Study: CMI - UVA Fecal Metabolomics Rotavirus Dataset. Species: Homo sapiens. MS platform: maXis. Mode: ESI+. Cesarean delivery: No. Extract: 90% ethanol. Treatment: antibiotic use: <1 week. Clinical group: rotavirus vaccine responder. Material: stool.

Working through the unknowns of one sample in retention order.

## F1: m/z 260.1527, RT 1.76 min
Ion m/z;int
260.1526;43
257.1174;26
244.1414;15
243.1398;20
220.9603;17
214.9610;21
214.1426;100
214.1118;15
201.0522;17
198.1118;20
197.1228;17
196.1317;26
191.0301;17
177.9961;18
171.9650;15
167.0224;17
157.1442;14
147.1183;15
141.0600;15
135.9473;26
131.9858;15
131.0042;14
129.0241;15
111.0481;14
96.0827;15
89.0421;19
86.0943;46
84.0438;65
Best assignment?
Neutral losses: C2H6O to 214.1118.

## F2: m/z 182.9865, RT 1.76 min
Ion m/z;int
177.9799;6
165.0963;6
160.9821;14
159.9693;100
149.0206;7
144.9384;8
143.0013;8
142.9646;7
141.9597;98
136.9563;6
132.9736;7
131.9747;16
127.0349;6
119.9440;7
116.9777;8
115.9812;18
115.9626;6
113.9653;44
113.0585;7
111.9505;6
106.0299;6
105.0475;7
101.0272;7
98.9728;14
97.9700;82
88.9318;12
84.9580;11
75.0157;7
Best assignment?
Reads as inorganic or metal-containing ion.

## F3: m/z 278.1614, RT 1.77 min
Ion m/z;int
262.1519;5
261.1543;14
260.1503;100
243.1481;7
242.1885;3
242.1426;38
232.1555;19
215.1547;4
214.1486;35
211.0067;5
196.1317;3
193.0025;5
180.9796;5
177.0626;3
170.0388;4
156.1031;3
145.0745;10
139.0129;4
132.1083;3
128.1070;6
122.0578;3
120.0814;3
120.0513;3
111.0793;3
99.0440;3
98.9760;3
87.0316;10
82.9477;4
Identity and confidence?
Ion formula probably C12H24NO6+. A better scan would help confirm this.
Peak formulas, by exact mass: m/z 128.1070 C7H14NO+; m/z 232.1555 C11H22NO4+; m/z 260.1503 C12H22NO5+

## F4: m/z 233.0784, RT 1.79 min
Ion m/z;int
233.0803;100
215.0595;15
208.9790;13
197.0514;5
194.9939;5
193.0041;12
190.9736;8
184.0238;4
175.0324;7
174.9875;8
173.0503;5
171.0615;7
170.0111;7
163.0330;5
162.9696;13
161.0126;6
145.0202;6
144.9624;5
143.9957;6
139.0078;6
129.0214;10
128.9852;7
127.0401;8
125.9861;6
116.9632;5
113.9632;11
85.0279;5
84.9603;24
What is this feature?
Ion formula probably C11H14NaO4+. A better scan would help confirm this.

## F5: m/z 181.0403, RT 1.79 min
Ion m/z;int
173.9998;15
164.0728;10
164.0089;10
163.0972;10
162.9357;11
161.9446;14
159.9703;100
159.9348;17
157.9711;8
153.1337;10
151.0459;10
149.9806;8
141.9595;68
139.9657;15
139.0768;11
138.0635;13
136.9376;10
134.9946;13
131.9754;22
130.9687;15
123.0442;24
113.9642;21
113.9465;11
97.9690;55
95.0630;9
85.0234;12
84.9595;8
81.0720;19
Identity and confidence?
Reads as inorganic or metal-containing ion. A better scan would help confirm this.

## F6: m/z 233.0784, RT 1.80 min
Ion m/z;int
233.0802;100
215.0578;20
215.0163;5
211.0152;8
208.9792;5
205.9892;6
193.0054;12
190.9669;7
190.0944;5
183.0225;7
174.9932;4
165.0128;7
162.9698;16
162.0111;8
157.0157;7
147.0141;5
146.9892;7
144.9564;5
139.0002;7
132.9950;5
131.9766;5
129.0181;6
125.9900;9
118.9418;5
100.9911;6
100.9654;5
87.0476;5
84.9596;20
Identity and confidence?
Ion formula probably C11H14NaO4+. A better scan would help confirm this.

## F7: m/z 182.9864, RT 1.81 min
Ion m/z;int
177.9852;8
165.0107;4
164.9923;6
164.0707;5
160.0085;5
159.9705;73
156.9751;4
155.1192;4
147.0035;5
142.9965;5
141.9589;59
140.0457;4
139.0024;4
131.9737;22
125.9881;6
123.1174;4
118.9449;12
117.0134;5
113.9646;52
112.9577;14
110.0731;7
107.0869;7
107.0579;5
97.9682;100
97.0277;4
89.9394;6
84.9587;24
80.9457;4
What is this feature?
Reads as inorganic or metal-containing ion.

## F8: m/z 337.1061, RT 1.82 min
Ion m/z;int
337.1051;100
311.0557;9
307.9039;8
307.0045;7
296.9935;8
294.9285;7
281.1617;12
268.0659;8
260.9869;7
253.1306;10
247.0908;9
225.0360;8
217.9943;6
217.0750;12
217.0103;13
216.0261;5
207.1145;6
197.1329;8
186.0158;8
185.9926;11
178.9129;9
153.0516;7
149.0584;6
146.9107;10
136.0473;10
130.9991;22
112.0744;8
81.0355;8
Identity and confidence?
Ion formula C18H18NaO5+; adduct and structure open. Another ion of the same compound would help confirm this.

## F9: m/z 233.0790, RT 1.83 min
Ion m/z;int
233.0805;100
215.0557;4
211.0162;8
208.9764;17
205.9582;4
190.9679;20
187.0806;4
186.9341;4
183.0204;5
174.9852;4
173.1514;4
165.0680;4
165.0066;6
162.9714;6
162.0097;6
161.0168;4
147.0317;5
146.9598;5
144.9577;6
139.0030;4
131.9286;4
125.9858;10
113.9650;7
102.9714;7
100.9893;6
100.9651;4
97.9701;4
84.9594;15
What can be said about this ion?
Ion formula probably C11H14NaO4+. A better scan would help confirm this.

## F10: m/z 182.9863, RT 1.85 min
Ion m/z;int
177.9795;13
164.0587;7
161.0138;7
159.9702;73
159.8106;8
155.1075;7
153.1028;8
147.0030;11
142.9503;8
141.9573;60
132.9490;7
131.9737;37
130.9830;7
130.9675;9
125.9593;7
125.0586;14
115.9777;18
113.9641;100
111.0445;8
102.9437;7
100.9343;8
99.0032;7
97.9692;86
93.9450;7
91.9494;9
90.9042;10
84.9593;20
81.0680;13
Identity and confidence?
Reads as inorganic or metal-containing ion.

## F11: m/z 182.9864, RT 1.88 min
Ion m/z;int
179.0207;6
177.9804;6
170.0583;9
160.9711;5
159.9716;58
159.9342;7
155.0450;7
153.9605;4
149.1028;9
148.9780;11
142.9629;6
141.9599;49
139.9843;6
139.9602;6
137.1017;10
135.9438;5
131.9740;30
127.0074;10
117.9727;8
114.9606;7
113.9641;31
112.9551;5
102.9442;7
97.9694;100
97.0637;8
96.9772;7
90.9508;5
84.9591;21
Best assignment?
Reads as inorganic or metal-containing ion.

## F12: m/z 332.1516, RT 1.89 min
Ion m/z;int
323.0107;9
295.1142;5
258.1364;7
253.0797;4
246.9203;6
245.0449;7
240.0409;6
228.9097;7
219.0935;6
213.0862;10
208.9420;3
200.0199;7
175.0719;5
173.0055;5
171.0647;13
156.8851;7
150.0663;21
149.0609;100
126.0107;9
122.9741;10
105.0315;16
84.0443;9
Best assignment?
Ion formula probably C18H22NO5+.
Peak formulas, by exact mass: m/z 84.0443 C4H6NO+; m/z 149.0609 C9H9O2+; m/z 171.0647 C8H11O4+; m/z 245.0449 C13H9O5+

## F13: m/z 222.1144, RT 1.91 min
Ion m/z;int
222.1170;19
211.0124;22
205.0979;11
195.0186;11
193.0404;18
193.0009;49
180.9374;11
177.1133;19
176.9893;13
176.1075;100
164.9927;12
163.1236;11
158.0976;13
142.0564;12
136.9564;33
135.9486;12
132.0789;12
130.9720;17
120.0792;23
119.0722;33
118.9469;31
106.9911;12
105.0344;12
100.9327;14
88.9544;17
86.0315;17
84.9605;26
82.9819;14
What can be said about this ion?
C12H16NO3+; most likely C12H15NO3 as [M+H]+. No structure assigned. Much of the strong signal is not assigned to this ion.

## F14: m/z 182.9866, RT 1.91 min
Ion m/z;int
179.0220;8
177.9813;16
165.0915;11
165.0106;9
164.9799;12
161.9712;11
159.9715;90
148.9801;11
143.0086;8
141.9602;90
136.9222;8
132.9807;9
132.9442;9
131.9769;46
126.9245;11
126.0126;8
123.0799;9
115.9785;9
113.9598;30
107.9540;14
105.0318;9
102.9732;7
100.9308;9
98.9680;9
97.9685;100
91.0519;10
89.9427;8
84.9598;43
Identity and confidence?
Reads as inorganic or metal-containing ion.

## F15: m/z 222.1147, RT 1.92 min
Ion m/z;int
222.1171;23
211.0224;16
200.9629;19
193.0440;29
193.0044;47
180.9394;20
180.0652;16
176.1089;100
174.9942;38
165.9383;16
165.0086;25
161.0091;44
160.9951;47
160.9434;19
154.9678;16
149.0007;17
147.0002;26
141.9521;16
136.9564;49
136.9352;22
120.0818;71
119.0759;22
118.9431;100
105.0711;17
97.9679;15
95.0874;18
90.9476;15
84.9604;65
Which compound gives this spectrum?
Ion formula C12H16NO3+; adduct and structure open. A better scan would help confirm this. Much of the strong signal is not assigned to this ion.

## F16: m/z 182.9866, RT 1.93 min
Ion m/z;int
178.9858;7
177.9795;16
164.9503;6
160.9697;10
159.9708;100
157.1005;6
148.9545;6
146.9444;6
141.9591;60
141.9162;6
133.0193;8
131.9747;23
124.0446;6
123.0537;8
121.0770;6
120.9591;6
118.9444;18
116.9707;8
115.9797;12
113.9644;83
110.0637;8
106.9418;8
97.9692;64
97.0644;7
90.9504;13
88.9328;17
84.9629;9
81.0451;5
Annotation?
Reads as inorganic or metal-containing ion.

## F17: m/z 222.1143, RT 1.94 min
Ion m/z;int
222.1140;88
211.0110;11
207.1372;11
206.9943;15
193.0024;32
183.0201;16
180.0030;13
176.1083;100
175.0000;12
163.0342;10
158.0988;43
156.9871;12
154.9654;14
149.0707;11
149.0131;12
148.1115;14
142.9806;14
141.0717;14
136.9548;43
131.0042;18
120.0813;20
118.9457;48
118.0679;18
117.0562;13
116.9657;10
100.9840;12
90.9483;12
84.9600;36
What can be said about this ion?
C12H16NO3+; most likely C12H15NO3 as [M+H]+. No structure assigned. Much of the strong signal is not assigned to this ion.

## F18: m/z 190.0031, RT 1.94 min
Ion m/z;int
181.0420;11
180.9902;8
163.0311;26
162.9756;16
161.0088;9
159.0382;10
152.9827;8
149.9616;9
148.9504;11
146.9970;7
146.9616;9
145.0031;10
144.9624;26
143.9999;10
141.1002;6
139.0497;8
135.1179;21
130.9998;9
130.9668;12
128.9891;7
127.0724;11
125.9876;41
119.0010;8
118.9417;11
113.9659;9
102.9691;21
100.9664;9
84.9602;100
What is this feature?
Neutral losses: CH2O2 + H2O to 125.9876.

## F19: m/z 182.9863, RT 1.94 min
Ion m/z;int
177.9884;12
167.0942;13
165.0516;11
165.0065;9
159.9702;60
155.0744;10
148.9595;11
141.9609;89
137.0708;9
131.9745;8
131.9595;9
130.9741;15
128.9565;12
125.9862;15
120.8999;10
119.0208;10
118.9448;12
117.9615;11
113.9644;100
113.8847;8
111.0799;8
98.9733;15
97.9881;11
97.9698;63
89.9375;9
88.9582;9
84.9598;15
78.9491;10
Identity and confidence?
Reads as inorganic or metal-containing ion. A better scan would help confirm this.
